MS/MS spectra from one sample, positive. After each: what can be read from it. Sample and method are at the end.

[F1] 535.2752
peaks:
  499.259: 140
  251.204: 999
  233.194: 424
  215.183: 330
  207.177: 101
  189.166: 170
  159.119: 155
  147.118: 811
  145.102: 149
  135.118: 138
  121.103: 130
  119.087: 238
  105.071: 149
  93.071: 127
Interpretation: Ion formula probably C25H43O12+. Another ion of the same compound would help confirm this. Much of the strong signal is not assigned to this ion.

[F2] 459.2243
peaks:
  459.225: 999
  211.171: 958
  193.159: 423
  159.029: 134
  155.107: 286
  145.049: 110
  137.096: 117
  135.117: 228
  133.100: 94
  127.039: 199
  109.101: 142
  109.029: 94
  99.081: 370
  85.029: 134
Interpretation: Ion formula C22H35O10+; adduct and structure open. Estimated probability 0.96.
Annotated peaks: 85.029 = C4H5O2+ | 99.081 = C6H11O+ | 109.029 = C6H5O2+ | 109.101 = C8H13+ | 127.039 = C6H7O3+ | 135.117 = C10H15+ | 137.096 = C9H13O+ | 145.049 = C6H9O4+ | 155.107 = C9H15O2+ | 159.029 = C6H7O5+ | 193.159 = C13H21O+ | 459.225 = precursor

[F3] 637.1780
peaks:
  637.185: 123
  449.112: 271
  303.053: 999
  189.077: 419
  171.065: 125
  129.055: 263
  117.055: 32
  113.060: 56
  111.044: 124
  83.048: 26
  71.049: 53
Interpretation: Ion formula C29H33O16+; adduct and structure open.

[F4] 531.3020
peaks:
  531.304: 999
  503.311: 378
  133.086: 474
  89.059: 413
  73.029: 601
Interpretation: Ion formula probably C23H47O13+. Another ion of the same compound would help confirm this. Estimated probability 0.86.
Annotated peaks: 73.029 = C3H5O2+ | 89.059 = C4H9O2+ | 133.086 = C6H13O3+ | 531.304 = precursor

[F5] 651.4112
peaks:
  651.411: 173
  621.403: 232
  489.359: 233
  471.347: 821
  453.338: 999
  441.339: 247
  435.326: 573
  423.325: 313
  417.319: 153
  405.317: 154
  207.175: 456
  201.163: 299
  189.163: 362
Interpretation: Ion C36H59O10+, likely [M+H]+ of C36H58O10; structure open. Class: Prenol lipids. Estimated probability 0.89.
Chance of each structure for C36H58O10 [M+H]+: Pedunculoside, CC1CCC2(C(=O)OC3OC(CO)C(O)C(O)C3O)CCC3(C)C(=CCC4C5(C)CCC(O)C(C)(CO)C5CCC43C)C2C1(C)O (30%) | not listed (70%)
Annotated peaks: 207.175 = C14H23O+ | 423.325 = C29H43O2+ | 441.339 = C29H45O3+ | 453.338 = C30H45O3+ | 471.347 = C30H47O4+ | 489.359 = C30H49O5+ | 621.403 = C35H57O9+ (CH2O lost) | 651.411 = precursor

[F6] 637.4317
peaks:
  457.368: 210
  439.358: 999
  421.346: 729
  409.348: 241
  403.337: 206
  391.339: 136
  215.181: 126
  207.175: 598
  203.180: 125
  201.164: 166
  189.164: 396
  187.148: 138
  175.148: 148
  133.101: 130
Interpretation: Tentatively CC1(C)CCC2(CO)C(O)CC3(C)C(=CCC4C5(C)CCC(OC6OC(CO)C(O)C(O)C6O)C(C)(CO)C5CCC43C)C2C1 or a related isomer (C36H60O9, [M+H]+). Class: Prenol lipids. Estimated probability 0.50.
Annotated peaks: 133.101 = C10H13+ | 175.148 = C13H19+ | 187.148 = C14H19+ | 189.164 = C14H21+ | 201.164 = C15H21+ | 203.180 = C15H23+ | 207.175 = C14H23O+ | 215.181 = C16H23+ | 409.348 = C29H45O+ | 439.358 = C30H47O2+ | 457.368 = C30H49O3+

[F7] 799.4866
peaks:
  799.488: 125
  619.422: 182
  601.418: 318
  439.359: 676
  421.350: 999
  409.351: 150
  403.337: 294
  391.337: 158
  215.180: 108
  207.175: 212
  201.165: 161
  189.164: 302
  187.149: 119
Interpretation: Ion C42H71O14+, likely [M+H]+ of C42H70O14; structure open. Estimated probability 0.99.
Annotated peaks: 187.149 = C14H19+ | 189.164 = C14H21+ | 207.175 = C14H23O+ | 215.180 = C16H23+ | 391.337 = C29H43+ | 403.337 = C30H43+ | 439.359 = C30H47O2+ | 601.418 = C29H61O12+ | 619.422 = C36H59O8+ | 799.488 = precursor

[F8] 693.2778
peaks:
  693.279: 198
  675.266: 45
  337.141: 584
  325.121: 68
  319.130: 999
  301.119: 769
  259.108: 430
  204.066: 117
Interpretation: Ion C35H41N4O11+, likely [M+H]+ of C35H40N4O11; structure open. Class: Tetrapyrroles and derivatives. Estimated probability 0.74.
Chance of each structure for C35H40N4O11 [M+H]+: COC(=O)C1C(=O)c2c([nH]c(Cc3[nH]c(C=O)c(C)c3CCO)c2C)C1c1[nH]c(C=C2NC(=O)C(C(O)CO)=C2CO)c(C)c1CCC(=O)O (in silico) (11%) | not listed (89%)
Annotated peaks: 204.066 = C11H10NO3+ | 259.108 = C14H15N2O3+ | 301.119 = C16H17N2O4+ | 319.130 = C16H19N2O5+ | 337.141 = C16H21N2O6+ | 675.266 = C35H39N4O10+ (H2O lost) | 693.279 = precursor

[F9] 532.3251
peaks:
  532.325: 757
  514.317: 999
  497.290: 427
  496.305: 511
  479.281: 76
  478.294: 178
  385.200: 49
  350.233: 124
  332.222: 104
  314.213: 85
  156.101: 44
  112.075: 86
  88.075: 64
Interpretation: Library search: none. No formula scored well. Mass differences fit 2 H2O to 496.305, 3 H2O to 478.294. Fragments with one fitting formula: 88.075 C4H10NO+.

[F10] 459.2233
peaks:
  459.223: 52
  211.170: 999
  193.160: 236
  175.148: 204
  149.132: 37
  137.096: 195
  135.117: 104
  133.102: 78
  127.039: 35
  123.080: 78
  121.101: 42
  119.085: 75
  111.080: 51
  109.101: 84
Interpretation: Tentatively CC1=CC(=O)CC(C)(C)C1CCC(C)OC1OC(COC(=O)CC(=O)O)C(O)C(O)C1O or a related isomer (C22H34O10, [M+H]+). Class: Fatty Acyls. Estimated probability 0.68.
Chance of each structure for C22H34O10 [M+H]+: CC1=CC(=O)CC(C)(C)C1CCC(C)OC1OC(COC(=O)CC(=O)O)C(O)C(O)C1O (68%) | not listed (32%)
Annotated peaks: 109.101 = C8H13+ | 111.080 = C7H11O+ | 119.085 = C9H11+ | 121.101 = C9H13+ | 123.080 = C8H11O+ | 133.102 = C10H13+ | 135.117 = C10H15+ | 137.096 = C9H13O+ | 175.148 = C13H19+ | 193.160 = C13H21O+ | 211.170 = C13H23O2+ | 459.223 = precursor

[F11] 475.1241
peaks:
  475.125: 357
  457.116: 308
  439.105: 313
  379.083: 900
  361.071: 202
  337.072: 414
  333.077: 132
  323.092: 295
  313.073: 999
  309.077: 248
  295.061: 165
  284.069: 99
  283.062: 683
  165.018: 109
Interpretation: Ion formula C23H23O11+; adduct and structure open. Estimated probability 1.00.
Annotated peaks: 165.018 = C8H5O4+ | 283.062 = C16H11O5+ | 295.061 = C17H11O5+ | 309.077 = C18H13O5+ | 323.092 = C19H15O5+ | 333.077 = C20H13O5+ | 337.072 = C19H13O6+ | 361.071 = C21H13O6+ | 379.083 = C21H15O7+ (C2H8O4 lost) | 439.105 = C23H19O9+ (2 H2O lost) | 457.116 = C23H21O10+ (H2O lost) | 475.125 = precursor

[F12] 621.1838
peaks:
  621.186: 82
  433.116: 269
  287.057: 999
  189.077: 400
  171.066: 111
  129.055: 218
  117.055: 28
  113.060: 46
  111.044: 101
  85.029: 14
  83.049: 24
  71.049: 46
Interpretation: Ion formula C29H33O15+; adduct and structure open. Class: Flavonoids. Estimated probability 1.00.
Annotated peaks: 71.049 = C4H7O+ | 111.044 = C6H7O2+ | 113.060 = C6H9O2+ | 129.055 = C6H9O3+ | 171.066 = C8H11O4+ | 189.077 = C8H13O5+ | 433.116 = C21H21O10+ | 621.186 = precursor

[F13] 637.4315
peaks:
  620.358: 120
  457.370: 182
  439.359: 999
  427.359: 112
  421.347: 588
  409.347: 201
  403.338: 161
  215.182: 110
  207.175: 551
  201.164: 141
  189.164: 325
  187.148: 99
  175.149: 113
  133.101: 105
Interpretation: Ion C36H61O9+, likely [M+H]+ of C36H60O9; structure open. Class: Prenol lipids. Estimated probability 0.82.
Annotated peaks: 133.101 = C10H13+ | 175.149 = C13H19+ | 187.148 = C14H19+ | 189.164 = C14H21+ | 201.164 = C15H21+ | 207.175 = C14H23O+ | 409.347 = C29H45O+ | 427.359 = C29H47O2+ | 439.359 = C30H47O2+ | 457.370 = C30H49O3+

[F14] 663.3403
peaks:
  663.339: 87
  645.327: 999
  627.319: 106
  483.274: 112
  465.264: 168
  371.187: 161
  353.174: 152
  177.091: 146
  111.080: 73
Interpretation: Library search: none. Candidate ion formulas, none certain: C35H51O12+ (score 0.84, explains 100%). The first would be C35H50O12 as [M+H]+. Assuming C35H51O12+: fragment formulas: 645.327 C35H49O11+, 627.319 C35H47O10+, 483.274 C29H39O6+, 465.264 C29H37O5+, 371.187 C22H27O5+, 353.174 C22H25O4+, 177.091 C11H13O2+, 111.080 C7H11O+. Mass differences fit H2O to 645.327, 2 H2O to 627.319, C6H12O6 to 483.274.

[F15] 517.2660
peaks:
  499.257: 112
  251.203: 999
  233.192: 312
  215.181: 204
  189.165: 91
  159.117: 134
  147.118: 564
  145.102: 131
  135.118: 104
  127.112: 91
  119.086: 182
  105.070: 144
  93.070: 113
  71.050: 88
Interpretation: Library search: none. No formula scored well. Mass differences fit H2O to 499.257. Fragments with one fitting formula: 159.117 C12H15+, 147.118 C11H15+, 145.102 C11H13+, 135.118 C10H15+, 127.112 C8H15O+, 119.086 C9H11+, 105.070 C8H9+, 93.070 C7H9+, 71.050 C4H7O+.
